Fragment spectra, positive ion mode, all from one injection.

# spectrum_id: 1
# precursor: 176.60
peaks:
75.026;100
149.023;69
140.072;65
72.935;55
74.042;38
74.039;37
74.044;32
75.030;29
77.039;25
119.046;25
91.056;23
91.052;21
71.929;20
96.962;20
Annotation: No confident formula. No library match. Retention time: 237 s.

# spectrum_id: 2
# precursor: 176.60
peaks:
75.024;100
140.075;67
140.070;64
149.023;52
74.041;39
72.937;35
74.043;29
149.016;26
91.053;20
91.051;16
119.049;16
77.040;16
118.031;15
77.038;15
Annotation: No confident formula. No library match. Retention time: 238 s.

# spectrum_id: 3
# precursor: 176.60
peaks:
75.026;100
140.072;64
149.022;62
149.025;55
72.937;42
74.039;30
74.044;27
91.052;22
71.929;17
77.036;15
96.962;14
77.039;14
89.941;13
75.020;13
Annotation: No confident formula. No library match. Retention time: 239 s.

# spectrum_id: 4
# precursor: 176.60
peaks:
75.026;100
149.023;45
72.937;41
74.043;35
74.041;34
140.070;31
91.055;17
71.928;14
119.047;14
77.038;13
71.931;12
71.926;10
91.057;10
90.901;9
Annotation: No confident formula. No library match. Retention time: 240 s.

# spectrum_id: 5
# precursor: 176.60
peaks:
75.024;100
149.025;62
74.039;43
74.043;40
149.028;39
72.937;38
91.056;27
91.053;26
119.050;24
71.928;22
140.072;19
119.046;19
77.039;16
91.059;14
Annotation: No confident formula. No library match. Retention time: 241 s.

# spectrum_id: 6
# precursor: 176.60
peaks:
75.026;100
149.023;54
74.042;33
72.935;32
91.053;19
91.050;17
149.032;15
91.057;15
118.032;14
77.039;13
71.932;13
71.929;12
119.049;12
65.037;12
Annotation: No confident formula. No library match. Retention time: 242 s.

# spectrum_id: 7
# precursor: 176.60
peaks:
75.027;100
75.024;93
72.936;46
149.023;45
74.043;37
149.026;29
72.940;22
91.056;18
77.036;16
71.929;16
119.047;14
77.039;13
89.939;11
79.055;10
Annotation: No confident formula. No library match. Retention time: 243 s.

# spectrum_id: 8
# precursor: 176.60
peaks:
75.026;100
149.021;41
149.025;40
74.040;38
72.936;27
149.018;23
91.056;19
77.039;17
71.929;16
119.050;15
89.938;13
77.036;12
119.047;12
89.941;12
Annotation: No confident formula. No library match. Retention time: 243 s.

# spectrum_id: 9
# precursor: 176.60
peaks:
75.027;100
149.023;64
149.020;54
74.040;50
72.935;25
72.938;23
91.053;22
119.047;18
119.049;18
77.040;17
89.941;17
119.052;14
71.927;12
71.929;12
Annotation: No confident formula. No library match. Retention time: 244 s.

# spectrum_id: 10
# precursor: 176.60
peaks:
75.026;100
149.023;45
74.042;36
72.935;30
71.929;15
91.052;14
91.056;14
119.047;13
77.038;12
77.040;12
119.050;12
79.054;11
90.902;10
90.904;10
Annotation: No confident formula. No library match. Retention time: 245 s.

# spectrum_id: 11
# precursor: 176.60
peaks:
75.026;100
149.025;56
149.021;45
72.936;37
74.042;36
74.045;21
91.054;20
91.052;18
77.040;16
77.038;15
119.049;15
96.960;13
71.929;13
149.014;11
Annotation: No confident formula. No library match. Retention time: 246 s.

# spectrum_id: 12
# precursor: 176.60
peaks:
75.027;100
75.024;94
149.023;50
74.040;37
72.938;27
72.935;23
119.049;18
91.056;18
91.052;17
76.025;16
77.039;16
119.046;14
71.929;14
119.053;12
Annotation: No confident formula. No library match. Retention time: 247 s.

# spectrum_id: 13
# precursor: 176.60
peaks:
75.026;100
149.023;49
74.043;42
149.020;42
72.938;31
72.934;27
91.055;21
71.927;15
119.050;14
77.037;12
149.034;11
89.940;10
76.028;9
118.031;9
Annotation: No confident formula. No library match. Retention time: 248 s.

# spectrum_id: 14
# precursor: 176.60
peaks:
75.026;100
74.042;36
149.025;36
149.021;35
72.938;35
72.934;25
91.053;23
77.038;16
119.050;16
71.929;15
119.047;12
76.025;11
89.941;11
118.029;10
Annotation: No confident formula. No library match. Retention time: 249 s.

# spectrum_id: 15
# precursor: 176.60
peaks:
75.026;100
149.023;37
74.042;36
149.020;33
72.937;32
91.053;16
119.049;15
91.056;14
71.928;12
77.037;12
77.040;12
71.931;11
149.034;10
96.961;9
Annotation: No confident formula. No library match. Retention time: 249 s.

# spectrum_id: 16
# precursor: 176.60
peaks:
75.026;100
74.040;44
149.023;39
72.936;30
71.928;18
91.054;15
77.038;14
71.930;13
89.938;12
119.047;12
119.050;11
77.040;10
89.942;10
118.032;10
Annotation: No confident formula. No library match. Retention time: 251 s.

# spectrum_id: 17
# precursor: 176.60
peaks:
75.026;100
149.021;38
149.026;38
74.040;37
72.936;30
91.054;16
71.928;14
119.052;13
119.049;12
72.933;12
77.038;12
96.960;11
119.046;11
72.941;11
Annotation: No confident formula. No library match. Retention time: 252 s.

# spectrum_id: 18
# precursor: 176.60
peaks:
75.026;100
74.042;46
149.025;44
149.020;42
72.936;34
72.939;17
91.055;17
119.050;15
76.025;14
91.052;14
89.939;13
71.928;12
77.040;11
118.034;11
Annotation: No confident formula. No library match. Retention time: 254 s.

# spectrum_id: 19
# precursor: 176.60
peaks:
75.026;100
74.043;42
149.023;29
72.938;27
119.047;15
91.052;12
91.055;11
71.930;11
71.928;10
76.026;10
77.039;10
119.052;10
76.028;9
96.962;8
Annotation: No confident formula. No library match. Retention time: 255 s.

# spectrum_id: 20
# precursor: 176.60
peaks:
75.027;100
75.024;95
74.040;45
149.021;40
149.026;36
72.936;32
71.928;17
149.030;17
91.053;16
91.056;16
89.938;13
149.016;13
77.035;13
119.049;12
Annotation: No confident formula. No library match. Retention time: 256 s.

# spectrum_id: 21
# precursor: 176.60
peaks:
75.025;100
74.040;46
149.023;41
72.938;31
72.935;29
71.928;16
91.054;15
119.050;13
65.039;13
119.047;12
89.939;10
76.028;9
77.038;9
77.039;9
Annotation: No confident formula. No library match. Retention time: 256 s.

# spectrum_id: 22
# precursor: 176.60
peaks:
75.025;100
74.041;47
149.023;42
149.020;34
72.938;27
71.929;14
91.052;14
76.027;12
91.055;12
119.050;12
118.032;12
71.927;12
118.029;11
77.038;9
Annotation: No confident formula. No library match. Retention time: 258 s.

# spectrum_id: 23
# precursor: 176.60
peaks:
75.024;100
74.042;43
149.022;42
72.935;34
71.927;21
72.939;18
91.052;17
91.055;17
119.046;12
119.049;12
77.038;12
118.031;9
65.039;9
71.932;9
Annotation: No confident formula. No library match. Retention time: 259 s.

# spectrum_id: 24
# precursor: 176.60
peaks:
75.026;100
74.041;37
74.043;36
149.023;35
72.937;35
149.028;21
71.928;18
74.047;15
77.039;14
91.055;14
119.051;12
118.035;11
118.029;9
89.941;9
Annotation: No confident formula. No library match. Retention time: 261 s.

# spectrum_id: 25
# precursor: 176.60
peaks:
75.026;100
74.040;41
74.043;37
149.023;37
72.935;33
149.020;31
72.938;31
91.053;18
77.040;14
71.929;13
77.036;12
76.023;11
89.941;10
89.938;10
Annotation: No confident formula. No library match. Retention time: 262 s.

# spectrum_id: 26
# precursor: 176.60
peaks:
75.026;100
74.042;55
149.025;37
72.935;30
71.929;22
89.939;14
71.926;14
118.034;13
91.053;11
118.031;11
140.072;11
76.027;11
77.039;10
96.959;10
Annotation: No confident formula. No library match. Retention time: 264 s.

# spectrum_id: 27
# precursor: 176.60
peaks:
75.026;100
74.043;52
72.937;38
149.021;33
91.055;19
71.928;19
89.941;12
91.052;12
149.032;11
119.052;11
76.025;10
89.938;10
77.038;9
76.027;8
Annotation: No confident formula. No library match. Retention time: 265 s.

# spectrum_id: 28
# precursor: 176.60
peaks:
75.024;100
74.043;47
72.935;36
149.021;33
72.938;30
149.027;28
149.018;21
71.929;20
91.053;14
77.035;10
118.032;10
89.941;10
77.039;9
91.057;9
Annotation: No confident formula. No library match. Retention time: 266 s.

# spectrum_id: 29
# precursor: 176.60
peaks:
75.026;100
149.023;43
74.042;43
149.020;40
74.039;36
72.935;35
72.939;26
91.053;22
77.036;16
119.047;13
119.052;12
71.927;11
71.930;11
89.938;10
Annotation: No confident formula. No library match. Retention time: 268 s.

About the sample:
Organism listed for the study: Water
Run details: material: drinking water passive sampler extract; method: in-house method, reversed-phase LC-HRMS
